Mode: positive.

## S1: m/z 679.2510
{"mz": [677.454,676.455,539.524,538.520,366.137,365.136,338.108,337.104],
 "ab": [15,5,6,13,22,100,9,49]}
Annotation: Formula candidates: C40H39O10+, score 0.09. Retention 9.2 min.

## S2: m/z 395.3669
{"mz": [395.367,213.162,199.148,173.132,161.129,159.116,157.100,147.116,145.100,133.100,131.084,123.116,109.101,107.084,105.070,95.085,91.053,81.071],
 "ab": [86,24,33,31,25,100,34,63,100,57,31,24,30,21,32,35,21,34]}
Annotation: Best ion formula, uncertain: C29H47+. Class: Steroids and steroid derivatives. Estimated probability 0.88. Retention 9.3 min.
Peaks:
81.071 C6H9+
91.053 C7H7+
95.085 C7H11+
105.070 C8H9+
107.084 C8H11+
109.101 C8H13+
123.116 C9H15+
131.084 C10H11+
133.100 C10H13+
145.100 C11H13+
147.116 C11H15+
157.100 C12H13+
159.116 C12H15+
173.132 C13H17+
199.148 C15H19+
213.162 C16H21+
395.367 C29H47+ precursor
Possible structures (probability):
Ikshusterol, CCC(CCC(C)C1CCC2C3C(O)C=C4CC(O)CCC4(C)C3CCC12C)C(C)C as [M+H-2H2O]+, p=0.19
Stigmast-4-ene-3,6-diol, CCC(CCC(C)C1CCC2C3CC(O)C4=CC(O)CCC4(C)C3CCC12C)C(C)C as [M+H-2H2O]+, p=0.04
CCC(CCC(C)C1CCC2C3C=CC4=CC=CCC4(C)C3CCC12C)C(C)C as [M+H]+, p=0.04
not listed, p=0.73

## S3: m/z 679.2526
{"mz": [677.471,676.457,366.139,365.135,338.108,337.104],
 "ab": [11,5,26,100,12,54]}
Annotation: Formula candidates: C40H39O10+, score 0.18. Retention 9.7 min.

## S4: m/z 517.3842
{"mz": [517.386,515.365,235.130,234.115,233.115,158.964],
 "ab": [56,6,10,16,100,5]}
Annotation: Ion C30H54NaO5+, likely [M+Na]+ of C30H54O5; structure open. Estimated probability 0.87. Retention 9.7 min.

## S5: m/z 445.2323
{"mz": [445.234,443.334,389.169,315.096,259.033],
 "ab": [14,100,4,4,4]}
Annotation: Best ion formula, uncertain: C20H39NaO7P+. Some main peaks are unassigned, so the spectrum may be mixed. Retention 9.9 min.

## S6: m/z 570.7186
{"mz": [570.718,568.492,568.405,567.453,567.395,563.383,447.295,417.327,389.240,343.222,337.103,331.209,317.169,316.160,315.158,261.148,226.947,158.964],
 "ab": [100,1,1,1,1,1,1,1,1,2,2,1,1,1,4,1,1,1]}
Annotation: Likely inorganic or metal-containing ion. This scan alone may not settle the call. Estimated probability 0.70. Retention 10.0 min.

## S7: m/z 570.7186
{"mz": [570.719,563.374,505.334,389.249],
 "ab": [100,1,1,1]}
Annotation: Likely inorganic or metal-containing ion. This scan alone may not settle the call. Estimated probability 0.65. Retention 10.0 min.

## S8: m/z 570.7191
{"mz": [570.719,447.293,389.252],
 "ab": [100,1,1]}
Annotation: Likely inorganic or metal-containing ion. This scan alone may not settle the call. Estimated probability 0.67. Retention 10.1 min.

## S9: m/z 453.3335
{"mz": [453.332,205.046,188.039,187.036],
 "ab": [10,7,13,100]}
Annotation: Best ion formula, uncertain: C28H46NaO3+. Estimated probability 0.58. Retention 10.2 min.
Peaks:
187.036 C9H8NaO3+
453.332 C28H46NaO3+ precursor
Possible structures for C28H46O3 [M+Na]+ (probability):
Cc1c(O)cc2c(c1C=O)OC(C)(CCCC(C)CCCC(C)CCCC(C)C)CC2, p=0.11
Cc1cc(O)c(C=O)c2c1OC(C)(CCCC(C)CCCC(C)CCCC(C)C)CC2, p=0.10
CC(=O)c1c(O)ccc2c1OC(C)(CCCC(C)CCCC(C)CCCC(C)C)CC2, p=0.06
CC(=O)c1cc2c(cc1O)OC(C)(CCCC(C)CCCC(C)CCCC(C)C)CC2, p=0.04
not listed, p=0.69

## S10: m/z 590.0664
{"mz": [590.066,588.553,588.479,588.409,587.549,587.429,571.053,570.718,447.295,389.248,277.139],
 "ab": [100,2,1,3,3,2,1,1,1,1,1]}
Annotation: Likely inorganic or metal-containing ion. This scan alone may not settle the call. Estimated probability 0.71. Retention 10.2 min.

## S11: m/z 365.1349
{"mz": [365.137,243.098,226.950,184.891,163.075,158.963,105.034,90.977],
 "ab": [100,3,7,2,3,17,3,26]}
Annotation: Best ion formula, uncertain: C20H22NaO5+. This scan alone may not settle the call. Retention 10.3 min.

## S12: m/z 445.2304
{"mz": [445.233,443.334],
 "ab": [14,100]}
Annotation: Best ion formula, uncertain: C20H39NaO7P+. Some main peaks are unassigned, so the spectrum may be mixed. Retention 10.4 min.

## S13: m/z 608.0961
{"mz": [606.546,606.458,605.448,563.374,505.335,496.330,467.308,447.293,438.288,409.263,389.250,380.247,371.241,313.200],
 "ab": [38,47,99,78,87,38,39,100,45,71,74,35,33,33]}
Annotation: Likely inorganic or metal-containing ion. This scan alone may not settle the call. Estimated probability 0.76. Retention 10.4 min.

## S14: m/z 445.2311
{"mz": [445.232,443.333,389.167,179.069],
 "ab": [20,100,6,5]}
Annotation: Best ion formula, uncertain: C20H39NaO7P+. Some main peaks are unassigned, so the spectrum may be mixed. Retention 10.5 min.

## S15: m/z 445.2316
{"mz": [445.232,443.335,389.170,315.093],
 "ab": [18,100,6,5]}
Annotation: Best ion formula, uncertain: C20H39NaO7P+. Some main peaks are unassigned, so the spectrum may be mixed. Retention 10.5 min.

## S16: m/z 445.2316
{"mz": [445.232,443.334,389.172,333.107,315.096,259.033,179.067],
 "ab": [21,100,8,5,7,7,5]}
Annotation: Best ion formula, uncertain: C20H39NaO7P+. Some main peaks are unassigned, so the spectrum may be mixed. Retention 10.5 min.

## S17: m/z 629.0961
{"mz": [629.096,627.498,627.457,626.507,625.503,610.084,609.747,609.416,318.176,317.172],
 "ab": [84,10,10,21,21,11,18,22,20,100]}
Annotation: Likely inorganic or metal-containing ion. This scan alone may not settle the call. Estimated probability 0.60. Retention 10.6 min.

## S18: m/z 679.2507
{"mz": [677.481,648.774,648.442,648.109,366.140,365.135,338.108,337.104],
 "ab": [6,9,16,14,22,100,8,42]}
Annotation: Formula candidates: C40H39O10+, score 0.10; C29H43O18+, score 0.10. Retention 11.0 min.

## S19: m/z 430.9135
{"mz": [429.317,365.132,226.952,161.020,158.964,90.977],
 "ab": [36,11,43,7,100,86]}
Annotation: Likely salt cluster ion: C6H6O12Na7+. Estimated probability 0.84. Retention 11.0 min.

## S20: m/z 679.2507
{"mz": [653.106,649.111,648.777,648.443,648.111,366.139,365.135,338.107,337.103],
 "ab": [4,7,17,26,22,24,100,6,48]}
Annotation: Formula candidates: C40H39O10+, score 0.12. Retention 11.0 min.

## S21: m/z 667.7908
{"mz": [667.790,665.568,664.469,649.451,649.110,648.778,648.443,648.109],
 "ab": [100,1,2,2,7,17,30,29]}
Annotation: Likely inorganic or metal-containing ion. This scan alone may not settle the call. Estimated probability 0.64. Retention 11.1 min.

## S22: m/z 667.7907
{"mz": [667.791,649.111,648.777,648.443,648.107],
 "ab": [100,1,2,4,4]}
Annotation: Likely inorganic or metal-containing ion. This scan alone may not settle the call. Estimated probability 0.72. Retention 11.2 min.

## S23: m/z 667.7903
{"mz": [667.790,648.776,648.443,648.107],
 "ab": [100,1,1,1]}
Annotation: Likely inorganic or metal-containing ion. This scan alone may not settle the call. Estimated probability 0.73. Retention 11.2 min.

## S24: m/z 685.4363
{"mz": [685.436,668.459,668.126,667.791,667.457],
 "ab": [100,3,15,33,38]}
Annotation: The ion is C42H63NaO4P+. Another ion of the same compound would help confirm this. Retention 11.3 min.

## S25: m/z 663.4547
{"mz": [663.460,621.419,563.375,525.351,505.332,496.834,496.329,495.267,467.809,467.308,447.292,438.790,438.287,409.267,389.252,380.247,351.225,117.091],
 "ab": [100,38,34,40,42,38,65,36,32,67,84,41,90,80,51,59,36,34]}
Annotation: Best ion formula, uncertain: C42H64O4P+. This scan alone may not settle the call. Retention 11.3 min.

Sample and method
Organism: Homo sapiens
Mass spectrometer: impact
Sample: material: Stool; method: C18 RP-UHPLC, positive mode, Bruker Maxis Impact
Study: SEED - Disease-associated microbial species, for disease diagnosis and preventionof Type I diabetes
